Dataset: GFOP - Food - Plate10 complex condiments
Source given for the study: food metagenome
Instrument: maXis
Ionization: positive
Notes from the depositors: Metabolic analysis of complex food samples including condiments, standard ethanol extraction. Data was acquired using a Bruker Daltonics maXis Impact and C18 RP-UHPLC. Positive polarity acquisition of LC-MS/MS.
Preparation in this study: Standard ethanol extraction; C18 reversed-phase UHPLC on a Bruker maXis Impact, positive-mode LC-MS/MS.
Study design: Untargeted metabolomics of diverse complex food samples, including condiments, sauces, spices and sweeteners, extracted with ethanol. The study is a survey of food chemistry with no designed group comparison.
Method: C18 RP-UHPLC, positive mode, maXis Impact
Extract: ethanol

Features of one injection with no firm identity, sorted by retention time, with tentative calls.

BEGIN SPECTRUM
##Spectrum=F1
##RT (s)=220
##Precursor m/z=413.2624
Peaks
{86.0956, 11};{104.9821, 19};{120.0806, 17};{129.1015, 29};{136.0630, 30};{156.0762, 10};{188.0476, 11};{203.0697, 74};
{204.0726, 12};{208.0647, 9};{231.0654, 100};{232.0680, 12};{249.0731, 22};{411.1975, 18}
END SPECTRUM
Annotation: By mass alone: 156.0762 C6H10N3O2+, 120.0806 C8H10N+, 86.0956 C5H12N+. Commonly read as 120.0806 (phenylalanine immonium), though other structures fit.

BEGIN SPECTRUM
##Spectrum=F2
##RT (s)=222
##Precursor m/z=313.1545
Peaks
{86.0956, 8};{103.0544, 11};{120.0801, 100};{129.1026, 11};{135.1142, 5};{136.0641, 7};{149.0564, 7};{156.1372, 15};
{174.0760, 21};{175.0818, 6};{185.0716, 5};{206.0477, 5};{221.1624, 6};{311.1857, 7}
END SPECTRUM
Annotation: [M+H]+ of C18H20N2O3; a weak lead is Phe-Phe, NC(Cc1ccccc1)C(=O)NC(Cc1ccccc1)C(=O)O or something close to it. (p = 0.58).
Possible structures for C18H20N2O3 [M+H]+ (probability): Phe-Phe, NC(Cc1ccccc1)C(=O)NC(Cc1ccccc1)C(=O)O (34%); other (66%)
Fragment ions: 86.0956 = C5H12N+; 103.0544 = C8H7+; 120.0801 = C8H10N+; 129.1026 = C6H13N2O+

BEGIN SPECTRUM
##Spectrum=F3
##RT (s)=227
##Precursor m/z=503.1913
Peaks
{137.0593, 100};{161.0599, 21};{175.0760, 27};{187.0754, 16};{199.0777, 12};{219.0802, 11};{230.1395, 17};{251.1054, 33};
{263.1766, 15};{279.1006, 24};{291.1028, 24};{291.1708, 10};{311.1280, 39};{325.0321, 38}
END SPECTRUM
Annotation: [M+H-H2O]+ of C26H32O11; a weak lead is Dehydrodiconiferyl alcohol 4-O-beta-D-glucopyranoside, COc1cc(C2Oc3c(OC)cc(C=CCO)cc3C2CO)ccc1OC1OC(CO)C(O)C(O)C1O or something close to it. (p = 0.61).
Possible structures for C26H32O11 [M+H-H2O]+ (probability): Dehydrodiconiferyl alcohol 4-O-beta-D-glucopyranoside, COc1cc(C2Oc3c(OC)cc(C=CCO)cc3C2CO)ccc1OC1OC(CO)C(O)C(O)C1O (61%); COc1cc(C2Oc3c(OC)cc(C=CCOC4OC(CO)C(O)C(O)C4O)cc3C2CO)ccc1O (4%); other (35%)
Fragment ions: 137.0593 = C8H9O2+; 161.0599 = C10H9O2+; 187.0754 = C12H11O2+; 219.0802 = C16H11O+; 251.1054 = C17H15O2+; 279.1006 = C18H15O3+; 311.1280 = C19H19O4+

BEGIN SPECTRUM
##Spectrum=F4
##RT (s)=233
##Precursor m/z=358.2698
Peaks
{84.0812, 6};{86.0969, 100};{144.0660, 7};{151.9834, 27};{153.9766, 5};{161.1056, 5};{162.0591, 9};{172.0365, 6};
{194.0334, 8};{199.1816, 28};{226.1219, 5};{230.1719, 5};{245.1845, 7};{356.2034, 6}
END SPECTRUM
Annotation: Tentative composition C18H36N3O4+. (p = 0.52).
Possible structures for C18H35N3O4 [M+H]+ (probability): Leu-leu-leu, CC(C)CC(N)C(=O)NC(CC(C)C)C(=O)NC(CC(C)C)C(=O)O (28%); Ile-Ile-Ile, CCC(C)C(N)C(=O)NC(C(=O)NC(C(=O)O)C(C)CC)C(C)CC (7%); other (65%)
Fragment ions: 84.0812 = C5H10N+; 86.0969 = C5H12N+; 144.0660 = C6H10NO3+; 245.1845 = C12H25N2O3+

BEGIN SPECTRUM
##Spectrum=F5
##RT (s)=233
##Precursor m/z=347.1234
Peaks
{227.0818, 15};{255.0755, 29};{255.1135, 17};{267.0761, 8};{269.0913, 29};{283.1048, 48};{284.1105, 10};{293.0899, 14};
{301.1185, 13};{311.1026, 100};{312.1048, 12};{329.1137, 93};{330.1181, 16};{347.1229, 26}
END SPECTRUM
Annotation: Ion C17H19N2O6+, likely [M+H]+ of C17H18N2O6; structure open. (p = 0.87).
Possible structures for C17H18N2O6 [M+H]+ (probability): O=Cc1cc(CCC(=O)O)c(Cc2[nH]c(C=O)cc2CCC(=O)O)[nH]1 (20%); other (80%)
Fragment ions: 227.0818 = C13H11N2O2+; 255.0755 = C14H11N2O3+ (C3H8O3 lost); 267.0761 = C15H11N2O3+ (C2H8O3 lost); 269.0913 = C15H13N2O3+ (C2H6O3 lost); 283.1048 = C13H17NO6+•; 301.1185 = C16H17N2O4+ (CH2O2 lost); 311.1026 = C17H15N2O4+ (2 H2O lost); 347.1229 = precursor

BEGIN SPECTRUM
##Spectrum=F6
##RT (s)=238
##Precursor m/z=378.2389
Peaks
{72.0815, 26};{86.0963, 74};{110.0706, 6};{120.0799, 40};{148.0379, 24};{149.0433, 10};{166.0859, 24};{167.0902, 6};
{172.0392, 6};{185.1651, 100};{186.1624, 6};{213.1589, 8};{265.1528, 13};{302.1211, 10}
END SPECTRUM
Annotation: [M+H]+ of C20H31N3O4; a weak lead is Val-Ile-Phe, CCC(C)C(NC(=O)C(N)C(C)C)C(=O)NC(Cc1ccccc1)C(=O)O or something close to it. Class: Polypeptides. (p = 0.52).
Possible structures for C20H31N3O4 [M+H]+ (probability): Val-Leu-Phe, CC(C)CC(NC(=O)C(N)C(C)C)C(=O)NC(Cc1ccccc1)C(=O)O (19%); Val-Ile-Phe, CCC(C)C(NC(=O)C(N)C(C)C)C(=O)NC(Cc1ccccc1)C(=O)O (8%); other (73%)
Fragment ions: 72.0815 = C4H10N+; 86.0963 = C5H12N+; 110.0706 = C5H8N3+; 120.0799 = C8H10N+; 166.0859 = C9H12NO2+; 172.0392 = C10H6NO2+; 185.1651 = C10H21N2O+; 213.1589 = C11H21N2O2+

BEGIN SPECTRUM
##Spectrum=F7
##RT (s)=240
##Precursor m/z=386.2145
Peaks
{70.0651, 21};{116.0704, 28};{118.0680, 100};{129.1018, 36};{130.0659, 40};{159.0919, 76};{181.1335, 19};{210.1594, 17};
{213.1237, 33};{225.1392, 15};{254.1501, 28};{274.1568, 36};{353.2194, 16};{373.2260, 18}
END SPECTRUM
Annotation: By mass alone: 159.0919 C10H11N2+, 129.1018 C6H13N2O+, 116.0704 C5H10NO2+, 70.0651 C4H8N+. Commonly read as 159.0919 (tryptophan immonium), 70.0651 (proline immonium), though other structures fit.

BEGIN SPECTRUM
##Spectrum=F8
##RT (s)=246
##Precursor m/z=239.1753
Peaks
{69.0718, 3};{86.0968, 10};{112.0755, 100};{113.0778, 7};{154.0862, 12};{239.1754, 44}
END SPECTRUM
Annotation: Tentatively 1,3-di(piperidin-1-yl)propane-1,3-dione, O=C(CC(=O)N1CCCCC1)N1CCCCC1 (C13H22N2O2, [M+H]+). (p = 0.51).
Possible structures for C13H22N2O2 [M+H]+ (probability): 1,3-di(piperidin-1-yl)propane-1,3-dione, O=C(CC(=O)N1CCCCC1)N1CCCCC1 (51%); other (49%)
Fragment ions: 86.0968 = C5H12N+; 112.0755 = C6H10NO+; 154.0862 = C8H12NO2+ (C5H11N lost); 239.1754 = precursor

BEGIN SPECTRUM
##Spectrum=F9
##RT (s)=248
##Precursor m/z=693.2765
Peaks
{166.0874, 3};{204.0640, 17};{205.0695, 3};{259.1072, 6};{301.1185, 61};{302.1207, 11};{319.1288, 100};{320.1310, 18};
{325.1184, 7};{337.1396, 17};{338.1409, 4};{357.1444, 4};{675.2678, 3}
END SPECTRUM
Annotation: Tentative composition C35H41N4O11+. (p = 0.74).
Fragment ions: 204.0640 = C9H8N4O2+•; 259.1072 = C14H15N2O3+; 301.1185 = C16H17N2O4+; 319.1288 = C16H19N2O5+; 325.1184 = C18H17N2O4+; 337.1396 = C16H21N2O6+

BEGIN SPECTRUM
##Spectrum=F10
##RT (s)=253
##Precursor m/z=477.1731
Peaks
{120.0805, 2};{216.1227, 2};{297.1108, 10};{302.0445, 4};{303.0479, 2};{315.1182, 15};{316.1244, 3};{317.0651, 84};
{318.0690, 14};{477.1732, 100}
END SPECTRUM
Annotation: No annotation.

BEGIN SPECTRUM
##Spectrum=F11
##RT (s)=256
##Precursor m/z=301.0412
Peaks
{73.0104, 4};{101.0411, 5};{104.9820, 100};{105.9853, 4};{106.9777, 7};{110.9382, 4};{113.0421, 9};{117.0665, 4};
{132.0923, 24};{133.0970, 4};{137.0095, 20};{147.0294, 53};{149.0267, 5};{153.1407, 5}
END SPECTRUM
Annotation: Formula candidates: C9H17O7S2+, score 0.09.

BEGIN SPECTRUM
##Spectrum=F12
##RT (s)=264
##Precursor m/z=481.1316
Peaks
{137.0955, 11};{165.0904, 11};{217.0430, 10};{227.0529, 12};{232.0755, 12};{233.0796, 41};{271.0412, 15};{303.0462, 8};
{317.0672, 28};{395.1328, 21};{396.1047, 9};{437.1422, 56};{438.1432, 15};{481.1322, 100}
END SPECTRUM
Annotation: By mass alone: 137.0955 C9H13O+.

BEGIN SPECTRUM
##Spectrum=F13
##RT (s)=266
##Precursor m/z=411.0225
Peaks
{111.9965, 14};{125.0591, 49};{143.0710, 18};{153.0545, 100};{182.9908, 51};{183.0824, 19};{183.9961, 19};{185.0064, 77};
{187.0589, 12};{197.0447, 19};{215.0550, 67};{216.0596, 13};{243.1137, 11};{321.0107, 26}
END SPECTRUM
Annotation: By mass alone: 153.0545 C8H9O3+, 125.0591 C7H9O2+.

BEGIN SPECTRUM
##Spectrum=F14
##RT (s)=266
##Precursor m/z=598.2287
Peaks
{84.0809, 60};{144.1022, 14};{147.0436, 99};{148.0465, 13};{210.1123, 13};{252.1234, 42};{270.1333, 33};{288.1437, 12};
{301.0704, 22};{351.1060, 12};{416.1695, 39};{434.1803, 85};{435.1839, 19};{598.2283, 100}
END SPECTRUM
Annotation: Ion C31H36NO11+, likely [M+H]+ of C31H35NO11; structure open. (p = 0.80).
Fragment ions: 84.0809 = C5H10N+; 144.1022 = C7H14NO2+; 147.0436 = C9H7O2+; 210.1123 = C11H16NO3+; 252.1234 = C13H18NO4+; 270.1333 = C13H20NO5+; 288.1437 = C13H22NO6+; 301.0704 = C16H13O6+; 351.1060 = C17H19O8+; 416.1695 = C22H26NO7+; 434.1803 = C22H28NO8+; 598.2283 = precursor

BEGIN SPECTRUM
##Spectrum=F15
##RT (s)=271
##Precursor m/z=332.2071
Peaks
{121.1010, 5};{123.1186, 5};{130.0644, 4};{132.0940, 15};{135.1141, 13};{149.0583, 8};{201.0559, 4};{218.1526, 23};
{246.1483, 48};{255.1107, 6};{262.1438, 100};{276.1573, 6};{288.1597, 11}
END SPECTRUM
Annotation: Formula candidates: C16H30NO6+, score 0.59. If C16H30NO6+: assigned ions: 262.1438 C15H20NO3+, 246.1483 C15H20NO2+, 218.1526 C14H20NO+, 130.0644 C9H8N+, 121.1010 C9H13+.

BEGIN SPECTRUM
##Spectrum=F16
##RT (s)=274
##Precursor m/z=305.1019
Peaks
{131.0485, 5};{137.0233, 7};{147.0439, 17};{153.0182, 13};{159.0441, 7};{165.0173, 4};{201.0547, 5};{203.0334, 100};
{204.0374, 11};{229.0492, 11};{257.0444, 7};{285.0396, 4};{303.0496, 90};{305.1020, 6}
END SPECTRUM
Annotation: Tentatively Oxypeucedanin, CC(C)(O)C(O)COc1c2ccoc2cc2oc(=O)ccc12 (C16H16O6, [M+H]+). (p = 0.60).
Possible structures for C16H16O6 [M+H]+ (probability): Oxypeucedanin, CC(C)(O)C(O)COc1c2ccoc2cc2oc(=O)ccc12 (60%); other (40%)
Fragment ions: 131.0485 = C9H7O+; 137.0233 = C7H5O3+; 147.0439 = C9H7O2+; 153.0182 = C7H5O4+; 159.0441 = C10H7O2+; 201.0547 = C12H9O3+; 203.0334 = C11H7O4+; 229.0492 = C13H9O4+ (C3H8O2 lost); 257.0444 = C14H9O5+ (C2H8O lost); 305.1020 = precursor

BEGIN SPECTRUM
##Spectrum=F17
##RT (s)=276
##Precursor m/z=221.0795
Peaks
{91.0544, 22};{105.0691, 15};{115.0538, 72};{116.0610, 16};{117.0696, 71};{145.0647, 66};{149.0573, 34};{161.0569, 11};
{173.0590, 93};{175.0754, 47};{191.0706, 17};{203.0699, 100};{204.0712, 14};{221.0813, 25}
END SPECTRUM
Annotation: Losses from the precursor: C2H4O2 to 161.0569. By mass alone: 117.0696 C9H9+, 115.0538 C9H7+, 105.0691 C8H9+, 91.0544 C7H7+. Commonly read as 91.0544 (benzyl or tropylium), though other structures fit.

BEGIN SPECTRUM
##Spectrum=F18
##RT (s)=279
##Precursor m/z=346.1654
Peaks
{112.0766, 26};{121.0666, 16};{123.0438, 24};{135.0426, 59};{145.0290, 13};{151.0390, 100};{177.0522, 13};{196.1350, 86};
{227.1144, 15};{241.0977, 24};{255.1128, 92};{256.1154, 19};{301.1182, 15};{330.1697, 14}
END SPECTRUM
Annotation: The ion is C19H24NO5+. This scan alone may not settle the call.

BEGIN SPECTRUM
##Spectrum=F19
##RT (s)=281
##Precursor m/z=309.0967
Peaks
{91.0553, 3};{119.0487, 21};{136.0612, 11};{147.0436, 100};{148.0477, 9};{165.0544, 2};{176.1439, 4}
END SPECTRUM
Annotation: [M+H-H2O]+ of C15H18O8; a weak lead is O=C(C=Cc1ccc(O)cc1)OC1C(O)OC(CO)C(O)C1O or something close to it. (p = 0.51).
Fragment ions: 119.0487 = C8H7O+; 147.0436 = C9H7O2+

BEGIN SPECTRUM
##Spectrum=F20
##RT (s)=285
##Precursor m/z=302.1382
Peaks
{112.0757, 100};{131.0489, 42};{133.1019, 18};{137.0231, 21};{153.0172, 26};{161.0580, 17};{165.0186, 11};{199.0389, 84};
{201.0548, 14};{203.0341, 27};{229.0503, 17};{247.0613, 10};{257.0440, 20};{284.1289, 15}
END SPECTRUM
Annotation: [M+H]+ of C17H19NO4; a weak lead is O=C(C1OC1C=Cc1ccc2c(c1)OCO2)N1CCCCC1 or something close to it. (p = 0.61).
Possible structures for C17H19NO4 [M+H]+ (probability): O=C(C1OC1C=Cc1ccc2c(c1)OCO2)N1CCCCC1 (22%); other (78%)
Fragment ions: 112.0757 = C6H10NO+; 131.0489 = C9H7O+; 137.0231 = C7H5O3+; 153.0172 = C7H5O4+; 165.0186 = C8H5O4+; 199.0389 = C12H7O3+; 201.0548 = C12H9O3+; 203.0341 = C11H7O4+ (C6H13N lost)

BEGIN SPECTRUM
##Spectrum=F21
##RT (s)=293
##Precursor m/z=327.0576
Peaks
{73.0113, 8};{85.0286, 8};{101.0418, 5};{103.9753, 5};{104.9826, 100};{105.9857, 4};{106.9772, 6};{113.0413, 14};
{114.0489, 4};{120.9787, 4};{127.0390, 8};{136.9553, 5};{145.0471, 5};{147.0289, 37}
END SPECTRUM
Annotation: Formula candidates: C12H15N4O3S2+, score 0.16. By mass alone: 127.0390 C6H7O3+, 85.0286 C4H5O2+.

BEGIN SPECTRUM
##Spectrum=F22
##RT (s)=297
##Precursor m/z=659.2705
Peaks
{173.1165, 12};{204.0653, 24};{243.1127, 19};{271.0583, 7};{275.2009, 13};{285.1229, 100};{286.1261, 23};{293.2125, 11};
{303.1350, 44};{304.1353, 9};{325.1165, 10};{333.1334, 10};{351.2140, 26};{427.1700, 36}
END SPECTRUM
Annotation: Formula candidates: C35H39N4O9+, score 0.15. By mass alone: 173.1165 C9H17O3+.

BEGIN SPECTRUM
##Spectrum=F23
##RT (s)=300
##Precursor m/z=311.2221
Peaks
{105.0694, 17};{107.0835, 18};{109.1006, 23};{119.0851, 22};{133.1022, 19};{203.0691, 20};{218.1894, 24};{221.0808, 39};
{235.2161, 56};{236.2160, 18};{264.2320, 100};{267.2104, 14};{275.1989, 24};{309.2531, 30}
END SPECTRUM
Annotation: Tentative composition C18H31O4+. Much of the strong signal is not assigned to this ion.

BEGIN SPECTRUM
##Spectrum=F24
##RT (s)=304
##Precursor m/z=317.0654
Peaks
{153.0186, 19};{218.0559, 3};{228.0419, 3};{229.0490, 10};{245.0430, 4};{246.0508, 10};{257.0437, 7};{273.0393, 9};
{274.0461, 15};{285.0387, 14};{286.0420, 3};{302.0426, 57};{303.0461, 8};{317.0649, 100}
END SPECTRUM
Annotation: The ion is C16H13O7+. Class: Flavonoids. (p = 1.00).
Fragment ions: 153.0186 = C7H5O4+; 229.0490 = C13H9O4+ (C3H4O3 lost); 245.0430 = C13H9O5+ (C3H4O2 lost); 246.0508 = C13H10O5+•; 257.0437 = C14H9O5+ (C2H4O2 lost); 273.0393 = C14H9O6+ (C2H4O lost); 274.0461 = C14H10O6+•; 285.0387 = C15H9O6+ (CH4O lost); 317.0649 = precursor

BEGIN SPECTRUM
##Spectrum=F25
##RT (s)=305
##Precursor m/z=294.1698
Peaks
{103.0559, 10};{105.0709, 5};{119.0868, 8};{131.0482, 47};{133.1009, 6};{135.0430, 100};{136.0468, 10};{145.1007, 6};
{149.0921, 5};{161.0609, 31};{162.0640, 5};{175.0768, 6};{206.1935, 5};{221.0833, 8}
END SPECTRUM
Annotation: By mass alone: 145.1007 C11H13+, 133.1009 C10H13+.

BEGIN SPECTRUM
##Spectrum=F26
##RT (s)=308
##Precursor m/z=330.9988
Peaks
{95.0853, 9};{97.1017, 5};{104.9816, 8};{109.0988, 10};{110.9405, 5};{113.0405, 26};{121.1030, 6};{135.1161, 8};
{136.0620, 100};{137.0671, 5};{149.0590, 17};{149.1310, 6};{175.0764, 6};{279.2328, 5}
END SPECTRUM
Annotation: By mass alone: 95.0853 C7H11+.

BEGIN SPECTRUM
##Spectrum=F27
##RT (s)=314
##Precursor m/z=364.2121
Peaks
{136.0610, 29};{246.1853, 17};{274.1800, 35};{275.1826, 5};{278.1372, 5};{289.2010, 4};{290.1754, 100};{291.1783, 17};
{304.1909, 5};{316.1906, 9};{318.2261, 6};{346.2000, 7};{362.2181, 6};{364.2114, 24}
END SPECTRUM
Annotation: Tentative composition C20H30NO5+. (p = 0.50).
Fragment ions: 136.0610 = C4H10NO4+; 246.1853 = C16H24NO+; 274.1800 = C17H24NO2+ (C3H6O3 lost); 278.1372 = C15H20NO4+ (C5H10O lost); 290.1754 = C17H24NO3+ (C3H6O2 lost); 304.1909 = C18H26NO3+ (C2H4O2 lost); 316.1906 = C19H26NO3+ (CH4O2 lost); 346.2000 = C20H28NO4+ (H2O lost); 364.2114 = precursor

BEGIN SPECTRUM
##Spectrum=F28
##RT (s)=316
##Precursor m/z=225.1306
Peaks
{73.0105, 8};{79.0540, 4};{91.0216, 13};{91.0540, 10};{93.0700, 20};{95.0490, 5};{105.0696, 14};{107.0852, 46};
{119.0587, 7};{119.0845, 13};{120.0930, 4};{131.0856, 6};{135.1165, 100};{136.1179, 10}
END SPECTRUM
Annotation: Ion C13H21OS+, likely [M+H]+ of C13H20OS; structure open. (p = 0.78).
Fragment ions: 73.0105 = C3H5S+; 91.0216 = C3H7OS+; 91.0540 = C7H7+; 93.0700 = C7H9+; 95.0490 = C6H7O+; 105.0696 = C8H9+; 107.0852 = C8H11+; 119.0845 = C9H11+; 131.0856 = C10H11+ (C3H10OS lost); 135.1165 = C10H15+ (C3H6OS lost)

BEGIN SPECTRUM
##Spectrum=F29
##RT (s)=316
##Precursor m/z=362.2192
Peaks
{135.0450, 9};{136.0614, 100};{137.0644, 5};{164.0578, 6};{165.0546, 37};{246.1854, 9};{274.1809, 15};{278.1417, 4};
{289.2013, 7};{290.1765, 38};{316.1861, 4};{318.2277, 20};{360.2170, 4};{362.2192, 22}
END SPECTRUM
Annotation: Losses from the precursor: CO2 to 318.2277. By mass alone: 136.0614 C5H6N5+. Commonly read as 136.0614 (protonated adenine), though other structures fit.
